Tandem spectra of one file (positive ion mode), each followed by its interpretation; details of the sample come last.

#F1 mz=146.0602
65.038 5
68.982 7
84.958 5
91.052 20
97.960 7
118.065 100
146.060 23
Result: Mass differences fit CO to 118.065. Ion formula C9H8NO+; adduct and structure open. A better scan would help confirm this. Confidence 0.97. Retention time: 332 s.

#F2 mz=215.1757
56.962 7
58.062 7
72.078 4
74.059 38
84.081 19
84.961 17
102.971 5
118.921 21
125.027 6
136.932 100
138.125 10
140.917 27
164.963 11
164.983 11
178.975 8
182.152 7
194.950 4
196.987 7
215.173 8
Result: Best ion formula, uncertain: C11H23N2O2+. The call may need more than this one scan. Some main peaks are unassigned, so the spectrum may be mixed. Retention time: 310 s.

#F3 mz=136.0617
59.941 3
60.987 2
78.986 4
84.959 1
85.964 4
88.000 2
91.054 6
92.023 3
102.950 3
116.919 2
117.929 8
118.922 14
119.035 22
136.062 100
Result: Mass differences fit NH3 to 119.035. Best ion formula, uncertain: C5H6N5+. Retention time: 201 s.

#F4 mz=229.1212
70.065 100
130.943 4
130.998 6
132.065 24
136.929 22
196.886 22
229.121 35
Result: Formula: undetermined. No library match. Retention time: 99 s.

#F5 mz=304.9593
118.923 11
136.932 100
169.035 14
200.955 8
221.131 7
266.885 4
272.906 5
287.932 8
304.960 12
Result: Reads as inorganic or metal-containing ion. Confidence 0.65. Retention time: 145 s.

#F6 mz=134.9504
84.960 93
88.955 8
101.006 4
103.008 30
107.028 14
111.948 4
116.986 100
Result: Reads as inorganic or metal-containing ion. Confidence 0.80. Retention time: 207 s.

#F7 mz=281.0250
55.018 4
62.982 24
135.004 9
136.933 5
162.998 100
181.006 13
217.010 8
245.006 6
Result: Ranked ion formulas (unconfirmed): C7H9N2O10+ (43% of fragment height); C9H14O6PS+ (42% of fragment height). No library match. Retention time: 166 s.

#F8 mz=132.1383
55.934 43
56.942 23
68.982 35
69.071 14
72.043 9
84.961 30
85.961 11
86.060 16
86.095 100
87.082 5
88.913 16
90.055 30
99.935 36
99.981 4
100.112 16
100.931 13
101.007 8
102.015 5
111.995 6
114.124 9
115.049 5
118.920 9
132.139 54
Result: Mass differences fit CH4O to 100.112, C2H6O to 86.095. Formula: undetermined. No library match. Retention time: 214 s.

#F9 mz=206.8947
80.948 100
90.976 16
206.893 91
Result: Likely salt cluster ion: CHO2Cl2Na4+. Confidence 0.97. Retention time: 69 s.

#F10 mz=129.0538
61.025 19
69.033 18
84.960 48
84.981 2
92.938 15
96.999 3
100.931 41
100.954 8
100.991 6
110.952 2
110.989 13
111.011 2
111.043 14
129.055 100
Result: Mass differences fit H2O to 111.043. Formula: undetermined. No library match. Retention time: 196 s.

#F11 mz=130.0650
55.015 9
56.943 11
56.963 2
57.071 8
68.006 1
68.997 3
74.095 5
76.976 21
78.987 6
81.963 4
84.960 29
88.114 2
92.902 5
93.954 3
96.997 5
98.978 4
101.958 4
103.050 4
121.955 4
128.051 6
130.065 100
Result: Formula: undetermined. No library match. Retention time: 335 s.

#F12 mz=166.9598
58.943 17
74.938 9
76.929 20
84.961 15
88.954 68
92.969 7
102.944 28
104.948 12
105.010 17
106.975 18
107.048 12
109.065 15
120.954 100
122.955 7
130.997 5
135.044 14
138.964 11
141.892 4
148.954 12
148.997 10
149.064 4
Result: Reads as inorganic or metal-containing ion. Confidence 0.65. Retention time: 239 s.

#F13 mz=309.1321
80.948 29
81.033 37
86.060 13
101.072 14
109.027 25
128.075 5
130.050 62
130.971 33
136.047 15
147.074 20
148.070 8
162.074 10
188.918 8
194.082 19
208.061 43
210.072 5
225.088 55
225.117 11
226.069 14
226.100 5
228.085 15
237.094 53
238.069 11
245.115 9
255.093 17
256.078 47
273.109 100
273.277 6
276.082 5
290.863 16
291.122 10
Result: Mass differences fit H2O to 291.122. Formula: undetermined. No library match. Retention time: 81 s.

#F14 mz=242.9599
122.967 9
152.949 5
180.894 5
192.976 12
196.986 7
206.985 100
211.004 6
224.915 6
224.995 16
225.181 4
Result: Reads as inorganic or metal-containing ion. Confidence 0.65. Retention time: 148 s.

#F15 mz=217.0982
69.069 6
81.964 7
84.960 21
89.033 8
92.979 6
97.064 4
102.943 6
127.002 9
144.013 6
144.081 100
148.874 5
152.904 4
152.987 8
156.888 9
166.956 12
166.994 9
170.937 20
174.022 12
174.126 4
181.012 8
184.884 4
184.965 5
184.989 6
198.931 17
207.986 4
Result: Main product ions: 144.081 C10H10N+, 97.064 C6H9O+. C12H13N2O2+; most likely C12H12N2O2 as [M+H]+. No structure assigned. Confidence 0.85. Retention time: 389 s.

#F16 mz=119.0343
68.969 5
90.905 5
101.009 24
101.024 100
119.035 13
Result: Mass differences fit H2O to 101.024. Tentatively Succinic acid, O=C(O)CCC(=O)O (C4H6O4, [M+H]+). Confidence 0.68. Retention time: 168 s.
Possible structures for C4H6O4 [M+H]+ (probability): Succinic acid, O=C(O)CCC(=O)O (0.68); Methylmalonic acid, CC(C(=O)O)C(=O)O (0.05); 3-Methoxy-3-oxopropanoic acid, COC(=O)CC(=O)O (0.03); none of these (0.24)

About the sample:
Species: Mus musculus
Acquired on: 6545 Q-TOF LC/MS
Study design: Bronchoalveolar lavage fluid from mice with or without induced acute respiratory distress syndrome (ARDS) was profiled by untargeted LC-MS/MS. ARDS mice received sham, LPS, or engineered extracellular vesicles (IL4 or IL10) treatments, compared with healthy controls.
Treatment: no ARDS, untreated
Health: healthy
Extract: chloroform-methanol-water (1:3:1)
Material: bronchoalveolar lavage fluid
Latitude and longitude as deposited: 40.00 N, 83.02 W
Study: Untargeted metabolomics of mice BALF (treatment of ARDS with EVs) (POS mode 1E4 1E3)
